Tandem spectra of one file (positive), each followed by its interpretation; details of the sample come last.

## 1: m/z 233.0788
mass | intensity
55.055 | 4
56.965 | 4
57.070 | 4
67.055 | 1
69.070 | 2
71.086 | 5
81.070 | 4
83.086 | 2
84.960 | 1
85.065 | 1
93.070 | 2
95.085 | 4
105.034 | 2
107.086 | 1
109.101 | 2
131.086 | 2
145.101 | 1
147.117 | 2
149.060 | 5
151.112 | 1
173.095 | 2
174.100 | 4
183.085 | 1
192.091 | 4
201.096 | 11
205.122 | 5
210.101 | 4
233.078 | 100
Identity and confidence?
Ion C11H14NaO4+, likely [M+Na]+ of C11H14O4; structure open. A better scan would help confirm this. Estimated probability 0.72. Observed at 3.1 min.

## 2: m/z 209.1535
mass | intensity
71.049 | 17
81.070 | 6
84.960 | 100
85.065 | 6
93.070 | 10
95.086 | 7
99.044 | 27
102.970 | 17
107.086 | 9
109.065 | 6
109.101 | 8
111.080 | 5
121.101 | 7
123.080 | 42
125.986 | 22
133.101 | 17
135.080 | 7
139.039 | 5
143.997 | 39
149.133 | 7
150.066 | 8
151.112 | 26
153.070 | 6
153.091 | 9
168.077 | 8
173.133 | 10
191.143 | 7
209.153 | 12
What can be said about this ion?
Fragments: 151.112 C10H15O+, 133.101 C10H13+, 123.080 C8H11O+, 99.044 C5H7O2+, 93.070 C7H9+, 71.049 C4H7O+. Ion C13H21O2+, likely [M+H]+ of C13H20O2; structure open. Some main peaks are unassigned, so the spectrum may be mixed. Observed at 3.1 min.

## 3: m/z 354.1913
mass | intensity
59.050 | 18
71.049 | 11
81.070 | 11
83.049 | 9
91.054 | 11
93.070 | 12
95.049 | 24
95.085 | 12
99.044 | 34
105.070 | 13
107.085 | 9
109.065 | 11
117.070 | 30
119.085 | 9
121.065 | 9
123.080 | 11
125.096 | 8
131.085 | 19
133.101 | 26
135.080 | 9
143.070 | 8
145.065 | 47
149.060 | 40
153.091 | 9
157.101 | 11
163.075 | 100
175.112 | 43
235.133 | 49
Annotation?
The ion is C18H28NO6+. A better scan would help confirm this. Estimated probability 0.93. Observed at 3.1 min.

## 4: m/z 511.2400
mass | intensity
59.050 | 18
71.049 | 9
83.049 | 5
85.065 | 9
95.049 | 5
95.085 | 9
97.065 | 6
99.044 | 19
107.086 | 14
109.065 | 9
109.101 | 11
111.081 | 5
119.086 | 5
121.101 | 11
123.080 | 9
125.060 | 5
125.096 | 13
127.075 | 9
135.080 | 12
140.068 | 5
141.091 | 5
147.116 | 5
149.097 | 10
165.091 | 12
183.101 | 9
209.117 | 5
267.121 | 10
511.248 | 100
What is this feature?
Low-mass fragments fit 149.097 C10H13O+, 121.101 C9H13+, 109.101 C8H13+, 109.065 C7H9O+, 107.086 C8H11+, 99.044 C5H7O2+, 95.085 C7H11+, 59.050 C3H7O+. Candidate ion formulas, none certain: C22H39O13+ (95% of fragment height). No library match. Observed at 3.1 min.

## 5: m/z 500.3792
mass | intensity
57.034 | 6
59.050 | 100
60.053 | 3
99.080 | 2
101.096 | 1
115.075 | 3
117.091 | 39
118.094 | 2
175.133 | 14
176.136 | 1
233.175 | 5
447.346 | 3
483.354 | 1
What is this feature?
Likely PPG (8), CC(O)COC(C)COC(C)COC(C)COC(C)COC(C)COC(C)COC(C)CO (C24H50O9, [M+NH4]+). Class: Organooxygen compounds. Estimated probability 0.72. Observed at 3.1 min.
Chance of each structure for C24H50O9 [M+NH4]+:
- 0.72 PPG (8), CC(O)COC(C)COC(C)COC(C)COC(C)COC(C)COC(C)COC(C)CO
- 0.06 CC(O)COC(C)COC(C)COC(C)COCC(C)OCC(C)OCC(C)OCC(C)O
- 0.22 not listed

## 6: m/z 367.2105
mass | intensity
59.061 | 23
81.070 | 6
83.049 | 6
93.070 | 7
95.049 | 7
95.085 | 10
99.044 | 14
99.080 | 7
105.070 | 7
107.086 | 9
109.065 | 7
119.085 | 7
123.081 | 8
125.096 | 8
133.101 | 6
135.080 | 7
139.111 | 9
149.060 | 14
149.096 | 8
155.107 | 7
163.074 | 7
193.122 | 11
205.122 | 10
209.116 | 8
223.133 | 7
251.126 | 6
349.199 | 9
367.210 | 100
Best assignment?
Mass differences fit H2O to 349.199. Ion C18H32NaO6+, likely [M+Na]+ of C18H32O6; structure open. This ion alone may not settle the call. Estimated probability 0.79. Observed at 3.1 min.

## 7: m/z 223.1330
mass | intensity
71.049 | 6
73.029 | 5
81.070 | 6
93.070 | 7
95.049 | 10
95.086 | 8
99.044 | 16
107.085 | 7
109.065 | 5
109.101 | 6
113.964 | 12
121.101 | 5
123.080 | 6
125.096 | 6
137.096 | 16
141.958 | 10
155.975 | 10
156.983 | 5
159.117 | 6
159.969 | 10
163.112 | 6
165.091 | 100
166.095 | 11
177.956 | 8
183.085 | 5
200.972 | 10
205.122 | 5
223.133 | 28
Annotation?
Ion C13H19O3+, likely [M+H]+ of C13H18O3; structure open. Estimated probability 0.87. Observed at 3.2 min.
Chance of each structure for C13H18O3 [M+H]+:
- 0.10 2,5,7,8-tetramethyl-3,4-dihydrochromene-2,6-diol, Cc1c(C)c2c(c(C)c1O)CCC(C)(O)O2
- 0.90 not listed

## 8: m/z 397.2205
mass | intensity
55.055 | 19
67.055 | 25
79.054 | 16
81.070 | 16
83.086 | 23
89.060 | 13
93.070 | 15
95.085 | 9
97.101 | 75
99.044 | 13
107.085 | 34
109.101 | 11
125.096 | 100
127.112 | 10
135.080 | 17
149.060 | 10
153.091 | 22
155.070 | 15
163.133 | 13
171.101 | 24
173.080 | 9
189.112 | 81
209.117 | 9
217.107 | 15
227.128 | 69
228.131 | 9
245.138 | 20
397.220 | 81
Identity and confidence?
Ion formula probably C21H33O7+. Possibly formed in the source. Estimated probability 0.84. Observed at 3.1 min.

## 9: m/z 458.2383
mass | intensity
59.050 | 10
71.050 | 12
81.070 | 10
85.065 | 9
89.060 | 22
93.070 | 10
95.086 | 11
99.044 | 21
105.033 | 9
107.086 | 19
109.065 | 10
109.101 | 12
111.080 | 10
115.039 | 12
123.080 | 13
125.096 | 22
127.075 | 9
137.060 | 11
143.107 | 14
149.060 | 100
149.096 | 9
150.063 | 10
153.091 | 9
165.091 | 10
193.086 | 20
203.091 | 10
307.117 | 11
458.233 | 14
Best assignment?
Ion C22H36NO9+, likely [M+NH4]+ of C22H32O9; structure open. Estimated probability 0.88. Observed at 3.1 min.

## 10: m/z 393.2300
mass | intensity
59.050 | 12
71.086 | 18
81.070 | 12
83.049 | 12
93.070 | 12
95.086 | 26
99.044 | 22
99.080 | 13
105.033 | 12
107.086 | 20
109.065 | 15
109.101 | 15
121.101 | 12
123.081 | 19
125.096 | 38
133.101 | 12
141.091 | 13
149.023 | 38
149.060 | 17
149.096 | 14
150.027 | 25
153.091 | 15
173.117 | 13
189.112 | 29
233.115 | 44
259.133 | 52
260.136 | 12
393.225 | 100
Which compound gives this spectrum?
Low-mass fragments fit 123.081 C8H11O+, 121.101 C9H13+, 109.101 C8H13+, 109.065 C7H9O+, 107.086 C8H11+, 95.086 C7H11+, 83.049 C5H7O+, 71.086 C5H11+. No confident formula. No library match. Observed at 3.1 min.

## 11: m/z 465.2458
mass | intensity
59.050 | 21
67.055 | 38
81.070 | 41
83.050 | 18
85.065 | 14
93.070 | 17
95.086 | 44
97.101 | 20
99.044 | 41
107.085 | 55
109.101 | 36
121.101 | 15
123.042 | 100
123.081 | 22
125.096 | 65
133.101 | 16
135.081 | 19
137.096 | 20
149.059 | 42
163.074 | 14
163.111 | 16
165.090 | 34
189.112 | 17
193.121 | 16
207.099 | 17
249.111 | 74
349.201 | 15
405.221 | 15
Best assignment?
Peaks explained: 249.111 C12H18NaO4+, 125.096 C8H13O+, 123.042 C5H8NaO2+. Ion formula probably C23H38NaO8+. Estimated probability 0.59. Observed at 3.1 min.

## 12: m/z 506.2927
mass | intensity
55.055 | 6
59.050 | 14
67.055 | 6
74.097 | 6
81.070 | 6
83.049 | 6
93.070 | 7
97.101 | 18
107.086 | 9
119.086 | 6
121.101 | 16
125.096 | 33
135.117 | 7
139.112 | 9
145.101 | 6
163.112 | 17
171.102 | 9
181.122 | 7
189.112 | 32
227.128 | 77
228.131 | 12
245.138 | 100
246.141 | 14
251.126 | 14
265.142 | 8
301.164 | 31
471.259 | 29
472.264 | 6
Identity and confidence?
Ion formula probably C24H44NO10+. A better scan would help confirm this. Estimated probability 0.64. Observed at 3.0 min.

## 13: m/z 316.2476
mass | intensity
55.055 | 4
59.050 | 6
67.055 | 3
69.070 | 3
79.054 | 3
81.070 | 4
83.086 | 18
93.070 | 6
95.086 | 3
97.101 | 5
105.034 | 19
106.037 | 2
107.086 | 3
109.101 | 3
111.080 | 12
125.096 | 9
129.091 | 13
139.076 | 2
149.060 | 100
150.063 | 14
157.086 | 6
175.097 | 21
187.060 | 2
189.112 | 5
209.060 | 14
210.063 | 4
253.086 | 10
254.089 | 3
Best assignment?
Ion formula probably C17H34NO4+. A better scan would help confirm this. Estimated probability 0.82. Observed at 3.2 min.

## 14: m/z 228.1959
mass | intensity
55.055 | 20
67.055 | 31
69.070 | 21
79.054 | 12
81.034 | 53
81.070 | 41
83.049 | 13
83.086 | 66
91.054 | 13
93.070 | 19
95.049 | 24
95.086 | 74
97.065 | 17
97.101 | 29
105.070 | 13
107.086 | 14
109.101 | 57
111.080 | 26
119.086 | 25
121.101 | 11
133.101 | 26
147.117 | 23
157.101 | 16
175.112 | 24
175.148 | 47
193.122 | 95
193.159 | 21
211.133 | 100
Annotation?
Mass differences fit H2O + NH3 to 193.159. Assigned ions: 109.101 C8H13+, 95.086 C7H11+, 83.086 C6H11+. Ion C13H26NO2+, likely [M+NH4]+ of C13H22O2; structure open. Estimated probability 0.92. Observed at 3.2 min.

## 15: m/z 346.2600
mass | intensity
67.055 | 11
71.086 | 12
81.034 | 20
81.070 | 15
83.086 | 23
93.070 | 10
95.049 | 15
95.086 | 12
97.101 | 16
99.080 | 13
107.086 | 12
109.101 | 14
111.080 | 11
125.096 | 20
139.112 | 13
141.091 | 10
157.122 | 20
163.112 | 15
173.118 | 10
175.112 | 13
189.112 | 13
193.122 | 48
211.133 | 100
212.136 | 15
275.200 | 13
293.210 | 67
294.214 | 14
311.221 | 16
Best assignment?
Ion C18H36NO5+, likely [M+NH4]+ of C18H32O5; structure open. Estimated probability 0.99. Observed at 3.2 min.

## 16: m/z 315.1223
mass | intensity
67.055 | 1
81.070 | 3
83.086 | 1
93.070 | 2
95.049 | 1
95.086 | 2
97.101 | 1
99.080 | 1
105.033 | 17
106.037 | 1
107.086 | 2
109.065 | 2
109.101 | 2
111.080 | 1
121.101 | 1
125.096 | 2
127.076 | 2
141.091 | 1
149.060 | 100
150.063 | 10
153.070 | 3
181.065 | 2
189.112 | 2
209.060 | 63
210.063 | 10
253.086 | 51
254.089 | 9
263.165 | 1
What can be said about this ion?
Assigned ions: 253.086 C16H13O3+, 209.060 C14H9O2+, 149.060 C9H9O2+, 105.033 C7H5O+. Tentatively Diethylene glycol dibenzoate, O=C(OCCOCCOC(=O)c1ccccc1)c1ccccc1 or a related isomer (C18H18O5, [M+H]+). Estimated probability 0.54. Observed at 3.1 min.

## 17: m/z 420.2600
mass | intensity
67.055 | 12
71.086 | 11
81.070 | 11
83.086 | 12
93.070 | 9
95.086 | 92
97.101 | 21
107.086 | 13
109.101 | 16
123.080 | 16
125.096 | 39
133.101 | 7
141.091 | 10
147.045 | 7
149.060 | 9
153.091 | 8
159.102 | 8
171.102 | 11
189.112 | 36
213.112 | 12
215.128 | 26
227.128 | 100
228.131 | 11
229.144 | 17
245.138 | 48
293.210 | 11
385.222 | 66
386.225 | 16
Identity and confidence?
Mass differences fit H2O + NH3 to 385.222. Fragment formulas: 227.128 C12H19O4+, 95.086 C7H11+. Ion formula probably C20H38NO8+. Observed at 3.0 min.

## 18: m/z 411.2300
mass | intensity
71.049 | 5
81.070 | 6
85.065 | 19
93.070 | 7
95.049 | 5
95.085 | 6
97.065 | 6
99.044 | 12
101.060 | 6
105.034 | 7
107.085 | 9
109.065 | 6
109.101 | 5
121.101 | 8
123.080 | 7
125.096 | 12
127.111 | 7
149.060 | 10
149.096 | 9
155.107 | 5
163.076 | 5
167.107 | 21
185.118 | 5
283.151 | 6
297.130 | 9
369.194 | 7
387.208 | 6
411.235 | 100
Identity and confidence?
Low-mass fragments fit 149.096 C10H13O+, 121.101 C9H13+, 107.085 C8H11+, 99.044 C5H7O2+, 95.085 C7H11+, 93.070 C7H9+, 85.065 C5H9O+, 81.070 C6H9+. Candidate ion formulas, none certain: C29H31O2+ (82% of fragment height). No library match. Observed at 3.2 min.

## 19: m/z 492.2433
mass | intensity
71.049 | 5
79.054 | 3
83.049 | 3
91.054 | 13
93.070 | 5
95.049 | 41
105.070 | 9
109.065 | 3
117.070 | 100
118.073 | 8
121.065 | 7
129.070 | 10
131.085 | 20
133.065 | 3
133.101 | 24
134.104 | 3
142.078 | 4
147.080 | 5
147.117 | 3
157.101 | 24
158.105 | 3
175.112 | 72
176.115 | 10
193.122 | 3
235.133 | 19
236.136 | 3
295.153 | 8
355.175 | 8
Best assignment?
Ion C22H38NO11+, likely [M+NH4]+ of C22H34O11; structure open. Estimated probability 0.89. Observed at 3.1 min.

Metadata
Organism: Homo sapiens
Acquired on: Q Exactive
Study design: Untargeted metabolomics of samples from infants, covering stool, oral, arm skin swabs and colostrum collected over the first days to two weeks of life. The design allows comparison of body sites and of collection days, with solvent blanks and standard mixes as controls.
Material: arm skin swab
Method: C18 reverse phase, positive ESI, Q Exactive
Time: day 1
Extract: ethanol-water (9:1)
